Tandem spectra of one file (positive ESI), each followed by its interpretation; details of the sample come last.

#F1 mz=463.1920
{"ions": [[125.0599, 2], [137.0471, 5], [152.0706, 2], [153.0546, 8, "C8H9O3+"], [161.0598, 2], [164.0343, 2], [168.0655, 2], [181.0369, 14, "C8H7NO4+•"], [196.0605, 100, "C9H10NO4+"], [197.0638, 12], [224.0553, 22, "C10H10NO5+"], [225.0626, 14], [226.0671, 2], [238.0710, 2], [256.0812, 7, "C11H14NO6+"], [301.0754, 3], [387.1156, 2], [447.3472, 2]]}
Ion C19H31N2O11+, likely [M+NH4]+ of C19H27NO11; structure open. Retention 2.4 min.

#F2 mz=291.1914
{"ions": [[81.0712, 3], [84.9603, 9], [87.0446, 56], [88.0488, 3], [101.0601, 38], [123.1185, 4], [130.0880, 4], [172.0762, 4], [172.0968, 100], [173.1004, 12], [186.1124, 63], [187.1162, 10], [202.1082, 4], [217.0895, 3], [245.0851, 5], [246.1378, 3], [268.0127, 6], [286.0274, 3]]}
Low-mass fragments fit 101.0601 C5H9O2+, 87.0446 C4H7O2+. Tentative formulas, best first: C13H27N2O5+ (score 0.48, explains 51%). Retention 2.6 min.

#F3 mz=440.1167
{"ions": [[95.0109, 24, "C3H4NaO2+"], [96.0188, 25], [97.0266, 29, "C3H6NaO2+"], [113.0213, 32, "C3H6NaO3+"], [125.0211, 22, "C4H6NaO3+"], [127.0384, 23, "C6H7O3+"], [128.0447, 19], [141.0523, 31, "C5H10NaO3+"], [157.0473, 34, "C5H10NaO4+"], [169.0472, 55, "C6H10NaO4+"], [185.0422, 37, "C6H10NaO5+"], [186.0496, 21], [230.0426, 18, "C10H9NNaO4+"], [231.0513, 20, "C9H11O7+"], [246.0373, 55, "C10H9NNaO5+ loss of C7H14O6"], [409.0981, 100, "C16H20NNaO10+•"], [410.1026, 28], [440.1167, 17, "C17H23NNaO11+ precursor"]]}
Ion C17H23NNaO11+, likely [M+Na]+ of C17H23NO11; structure open. Retention 2.2 min.
Ranked candidates for C17H23NO11 [M+Na]+: HDM2BOA-glucoside, COc1ccc2c(c1OC)OC(OC1OC(CO)C(O)C(O)C1O)C(=O)N2OC, p=44% | other, p=56%

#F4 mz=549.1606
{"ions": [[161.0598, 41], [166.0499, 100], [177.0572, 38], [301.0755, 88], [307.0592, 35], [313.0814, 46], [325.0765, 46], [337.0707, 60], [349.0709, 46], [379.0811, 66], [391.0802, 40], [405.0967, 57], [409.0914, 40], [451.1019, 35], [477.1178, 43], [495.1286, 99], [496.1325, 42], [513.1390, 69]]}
Ion C26H29O13+, likely [M+H]+ of C26H28O13; structure open. Retention 2.6 min.

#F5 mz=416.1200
{"ions": [[127.0392, 4, "C6H7O3+"], [137.0471, 6], [153.0546, 4], [155.0702, 13, "C8H11O3+"], [170.0811, 6, "C8H12NO3+"], [178.0498, 10, "C9H8NO3+"], [180.0656, 16, "C9H10NO3+"], [181.0387, 5], [181.0521, 6], [193.0370, 5], [196.0605, 30, "C9H10NO4+"], [202.1073, 4, "C9H16NO4+"], [208.0604, 100, "C10H10NO4+"], [209.0667, 14], [216.1232, 7, "C10H18NO4+ loss of C7H4O7"], [226.0713, 6, "C10H12NO5+ loss of C7H10O6"], [227.0916, 18, "C11H15O5+ loss of C6H7NO6"], [228.0911, 7]]}
Best ion formula, uncertain: C17H22NO11+. Retention 2.2 min.

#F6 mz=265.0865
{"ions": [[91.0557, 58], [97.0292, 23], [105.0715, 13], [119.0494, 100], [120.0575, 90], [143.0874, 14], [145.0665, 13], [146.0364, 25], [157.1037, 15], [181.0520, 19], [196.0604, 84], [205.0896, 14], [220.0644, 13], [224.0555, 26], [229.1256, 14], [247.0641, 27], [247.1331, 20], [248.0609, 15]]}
The ion is C17H13O3+. This scan alone may not settle the call. Retention 2.2 min.

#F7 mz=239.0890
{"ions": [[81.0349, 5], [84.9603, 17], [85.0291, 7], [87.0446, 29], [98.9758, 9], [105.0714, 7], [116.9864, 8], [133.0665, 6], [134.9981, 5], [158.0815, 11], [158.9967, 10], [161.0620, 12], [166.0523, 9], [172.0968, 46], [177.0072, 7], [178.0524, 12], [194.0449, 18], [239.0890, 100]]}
Best ion formula, uncertain: C10H16NaO5+. This ion alone may not settle the call. Retention 2.5 min.

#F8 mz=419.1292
{"ions": [[85.0290, 2], [95.0496, 2], [109.0287, 3], [110.0604, 5, "C6H8NO+"], [123.0441, 1], [127.0391, 4], [138.0550, 3], [154.0498, 6, "C7H8NO3+"], [166.0499, 32, "C8H8NO3+"], [167.0535, 3], [177.1273, 3], [194.0448, 100, "C9H8NO4+"], [195.0482, 13], [195.1379, 5, "C12H19O2+"], [196.0621, 2], [212.0553, 10, "C9H10NO5+"], [223.1327, 2], [224.0556, 2]]}
Best ion formula, uncertain: C16H23N2O11+. Retention 2.5 min.

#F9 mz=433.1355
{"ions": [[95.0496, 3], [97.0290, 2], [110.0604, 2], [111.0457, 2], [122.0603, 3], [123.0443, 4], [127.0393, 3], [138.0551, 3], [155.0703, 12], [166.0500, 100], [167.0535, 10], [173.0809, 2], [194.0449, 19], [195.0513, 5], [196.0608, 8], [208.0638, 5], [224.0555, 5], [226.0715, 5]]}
Tentative formulas, best first: C19H21N4O8+ (score 0.37, explains 97%). Retention 2.6 min.

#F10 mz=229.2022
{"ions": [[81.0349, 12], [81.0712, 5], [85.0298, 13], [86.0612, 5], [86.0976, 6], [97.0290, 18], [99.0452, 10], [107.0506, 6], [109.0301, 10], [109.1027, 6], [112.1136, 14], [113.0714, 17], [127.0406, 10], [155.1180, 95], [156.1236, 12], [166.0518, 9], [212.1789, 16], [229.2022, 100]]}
The ion is C11H25N4O+. This scan alone may not settle the call. Retention 2.2 min.

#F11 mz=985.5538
{"ions": [[98.0969, 4, "C6H12N+"], [100.0761, 2], [112.1124, 2], [119.0494, 2], [155.1179, 9, "C8H15N2O+"], [212.1758, 2], [214.1914, 3], [229.2022, 6, "C11H25N4O+"], [251.0702, 6, "C16H11O3+"], [265.0858, 15], [266.0893, 3], [322.1430, 2], [450.2385, 3], [464.2543, 5], [476.2541, 3], [493.2811, 100], [494.2840, 32], [495.2863, 3]]}
Best ion formula, uncertain: C56H73N8O8+. Retention 2.2 min.

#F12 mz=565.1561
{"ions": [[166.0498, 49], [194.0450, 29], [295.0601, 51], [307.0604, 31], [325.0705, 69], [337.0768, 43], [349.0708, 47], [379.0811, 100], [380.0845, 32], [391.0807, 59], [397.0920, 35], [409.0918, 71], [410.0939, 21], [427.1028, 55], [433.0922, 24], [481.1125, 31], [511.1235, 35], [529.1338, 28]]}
The ion is C26H29O14+. Retention 2.3 min.

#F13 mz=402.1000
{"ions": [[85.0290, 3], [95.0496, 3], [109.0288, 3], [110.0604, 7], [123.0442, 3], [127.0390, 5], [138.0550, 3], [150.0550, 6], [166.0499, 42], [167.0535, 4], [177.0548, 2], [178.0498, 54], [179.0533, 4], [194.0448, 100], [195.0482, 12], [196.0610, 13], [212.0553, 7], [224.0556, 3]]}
Tentative formulas, best first: C20H20NO6S+ (score 0.74, explains 100%). The first would be C20H19NO6S as [M+H]+. Under C20H20NO6S+: main product ions: 212.0553 C9H10NO5+, 196.0610 C9H10NO4+, 194.0448 C9H8NO4+, 178.0498 C9H8NO3+, 166.0499 C8H8NO3+, 150.0550 C8H8NO2+, 127.0390 C6H7O3+, 110.0604 C6H8NO+. Retention 2.2 min.

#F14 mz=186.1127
{"ions": [[83.0865, 2], [84.0456, 2], [85.0295, 2], [86.0615, 4], [87.0446, 19, "C4H7O2+ loss of C5H9NO"], [88.0222, 10], [90.9492, 3], [95.0868, 2], [101.0602, 100, "C5H9O2+ loss of C4H7NO"], [102.0647, 5], [105.9363, 3], [123.9468, 3], [128.9526, 4], [146.9626, 1], [155.0723, 3], [163.9405, 5], [181.9516, 5], [186.1125, 30, "C9H16NO3+ precursor"]]}
Best ion formula, uncertain: C9H16NO3+. Retention 2.6 min.

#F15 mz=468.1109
{"ions": [[125.0229, 4], [141.0523, 11, "C5H10NaO3+"], [151.0408, 8], [155.0315, 8, "C5H8NaO4+"], [156.0413, 4], [169.0471, 100, "C6H10NaO4+"], [170.0530, 7], [185.0420, 16, "C6H10NaO5+"], [197.0450, 4, "C9H9O5+"], [213.0371, 10, "C7H10NaO6+"], [213.1307, 6], [214.0473, 6, "C10H9NNaO3+"], [230.0424, 5, "C10H9NNaO4+"], [246.0371, 40, "C10H9NNaO5+"], [247.0450, 5, "C9H11O8+"], [259.0475, 4], [437.0931, 40, "C17H20NNaO11+•"], [438.0960, 13]]}
Ion C18H23NNaO12+, likely [M+Na]+ of C18H23NO12; structure open. This ion alone may not settle the call. Retention 2.6 min.

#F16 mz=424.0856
{"ions": [[141.0518, 2], [144.0181, 2], [161.0444, 4], [169.0472, 18, "C6H10NaO4+"], [173.0210, 2], [174.0290, 2], [185.0421, 3], [213.0369, 100, "C7H10NaO6+"], [214.0403, 10], [216.0264, 3], [231.0475, 23, "C7H12NaO7+ loss of C9H7NO4"], [232.0505, 2], [259.0423, 37, "C8H12NaO8+ loss of C8H7NO3"], [260.0453, 4], [263.1262, 2], [395.0616, 16], [407.0826, 7], [424.0858, 9, "C16H19NNaO11+ precursor"]]}
Ion C16H19NNaO11+, likely [M+Na]+ of C16H19NO11; structure open. This ion alone may not settle the call. Retention 2.5 min.

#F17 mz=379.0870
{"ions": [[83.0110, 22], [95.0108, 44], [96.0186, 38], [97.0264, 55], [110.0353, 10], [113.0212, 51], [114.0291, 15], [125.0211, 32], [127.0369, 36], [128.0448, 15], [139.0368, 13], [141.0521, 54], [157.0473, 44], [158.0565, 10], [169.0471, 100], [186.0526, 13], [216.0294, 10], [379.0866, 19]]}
Low-mass fragments fit 110.0353 C4H4N3O+. Retention 2.4 min.

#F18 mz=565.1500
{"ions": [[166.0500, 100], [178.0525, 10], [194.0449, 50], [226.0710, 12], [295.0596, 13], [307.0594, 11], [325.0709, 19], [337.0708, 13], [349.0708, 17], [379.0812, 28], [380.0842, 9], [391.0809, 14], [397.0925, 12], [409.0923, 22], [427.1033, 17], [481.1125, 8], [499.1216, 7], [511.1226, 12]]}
Unknown. Retention 2.2 min.

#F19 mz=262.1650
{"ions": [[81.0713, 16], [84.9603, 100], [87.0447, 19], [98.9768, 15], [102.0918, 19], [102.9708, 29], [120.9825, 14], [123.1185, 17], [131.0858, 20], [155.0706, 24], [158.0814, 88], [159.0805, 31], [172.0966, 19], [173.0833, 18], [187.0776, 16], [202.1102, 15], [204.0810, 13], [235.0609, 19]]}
Low-mass fragments fit 102.0918 C5H12NO+, 87.0447 C4H7O2+. Retention 2.5 min.

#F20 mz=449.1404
{"ions": [[127.0392, 3], [137.0473, 4], [149.0598, 3], [151.0755, 3], [153.0543, 3], [155.0703, 3], [167.0704, 3], [177.0545, 3], [181.0370, 7], [196.0605, 28, "C9H10NO4+"], [197.0638, 4], [205.0861, 4], [209.0809, 9, "C11H13O4+"], [224.0554, 100, "C10H10NO5+"], [225.0590, 14], [242.0658, 8, "C10H12NO6+"], [287.0551, 7, "C15H11O6+ loss of C2H14N2O6"], [287.1465, 8]]}
Ion C17H25N2O12+, likely [M+NH4]+ of C17H21NO12; structure open. Retention 2.2 min.

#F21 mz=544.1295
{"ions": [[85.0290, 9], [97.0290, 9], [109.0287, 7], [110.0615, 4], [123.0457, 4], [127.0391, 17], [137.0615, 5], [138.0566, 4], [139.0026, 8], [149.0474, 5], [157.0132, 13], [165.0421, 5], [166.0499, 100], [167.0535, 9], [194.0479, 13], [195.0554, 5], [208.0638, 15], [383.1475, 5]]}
Low-mass fragments fit 109.0287 C6H5O2+, 97.0290 C5H5O2+, 85.0290 C4H5O2+. Retention 2.6 min.

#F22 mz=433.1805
{"ions": [[95.0497, 3], [122.0604, 3], [123.0458, 4], [138.0551, 4], [153.0566, 3], [155.0702, 17, "C8H11O3+"], [166.0499, 100, "C8H8NO3+"], [167.0535, 11], [173.0812, 5, "C8H13O4+"], [181.0369, 4], [194.0448, 19, "C9H8NO4+"], [195.0520, 8], [196.0604, 30, "C9H10NO4+"], [208.0640, 4], [224.0555, 11, "C10H10NO5+"], [225.0639, 3], [226.0711, 5, "C10H12NO5+"], [313.0703, 3]]}
Ion C18H29N2O10+, likely [M+NH4]+ of C18H25NO10; structure open. Retention 2.5 min.

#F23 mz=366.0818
{"ions": [[81.0341, 13, "C5H5O+"], [95.0497, 5, "C6H7O+"], [97.0289, 39, "C5H5O2+"], [109.0287, 48, "C6H5O2+"], [110.0603, 11, "C6H8NO+"], [122.0617, 4], [123.0444, 4, "C7H7O2+"], [127.0392, 8, "C6H7O3+"], [138.0568, 4], [147.0461, 7], [150.0550, 25, "C8H8NO2+"], [155.0338, 21, "C7H7O4+"], [165.0567, 5], [166.0499, 43, "C8H8NO3+"], [167.0534, 5], [178.0498, 67, "C9H8NO3+ loss of C7H8O6"], [194.0448, 100, "C9H8NO4+ loss of C7H8O5"], [195.0524, 14, "C9H9NO4+•"]]}
Best ion formula, uncertain: C16H16NO9+. This ion alone may not settle the call. Retention 2.5 min.

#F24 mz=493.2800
{"ions": [[98.0970, 10, "C6H12N+"], [100.0761, 6, "C5H10NO+"], [112.1124, 8, "C7H14N+"], [119.0494, 11, "C8H7O+"], [120.0572, 7, "C8H8O+•"], [129.1406, 7], [149.0597, 15, "C9H9O2+"], [155.1180, 18, "C8H15N2O+"], [177.0549, 12, "C10H9O3+"], [181.0862, 12, "C10H13O3+"], [209.0810, 39, "C11H13O4+"], [229.2027, 12, "C11H25N4O+"], [251.0704, 15, "C16H11O3+"], [265.0861, 37, "C17H13O3+"], [266.0896, 8], [331.0808, 8], [464.2541, 7, "C27H34N3O4+ loss of CH3N"], [493.2812, 100, "C28H37N4O4+ precursor"]]}
Tentatively O=C1C2c3cc(ccc3OC2c2ccc(O)cc2)C2CC(O)=NCCCN1CCCCNCCCN2 or a related isomer (C28H36N4O4, [M+H]+). This scan alone may not settle the call. Retention 2.6 min.
Ranked candidates for C28H36N4O4 [M+H]+: O=C1C2c3cc(ccc3OC2c2ccc(O)cc2)C2CC(O)=NCCCN1CCCCNCCCN2, p=28% | O=C1CC2NCCCNCCCCN(CCCN1)C(=O)C=Cc1ccc(O)c(c1)Oc1ccc2cc1, p=10% | O=C1CC2NCCCNCCCCN(CCCN1)C(=O)C1c3c(cccc32)OC1c1ccc(O)cc1, p=9% | O=C1CC2NCCCCNCCCN(CCCN1)C(=O)C1c3cc2ccc3OC1c1ccc(O)cc1, p=5% | other, p=48%

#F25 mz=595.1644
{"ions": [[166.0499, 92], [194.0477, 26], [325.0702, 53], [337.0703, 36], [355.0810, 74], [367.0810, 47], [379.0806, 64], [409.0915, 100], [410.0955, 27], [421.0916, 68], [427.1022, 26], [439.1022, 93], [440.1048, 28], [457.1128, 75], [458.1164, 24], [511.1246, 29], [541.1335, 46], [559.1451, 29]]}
The ion is C27H31O15+. Retention 2.3 min.

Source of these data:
Organism: Zea mays
MS platform: Q-Exactive
Sample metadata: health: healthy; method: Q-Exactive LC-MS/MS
Title: 3D-Maize I
Keywords: Maize, Metabolomics, LC-MS/MS
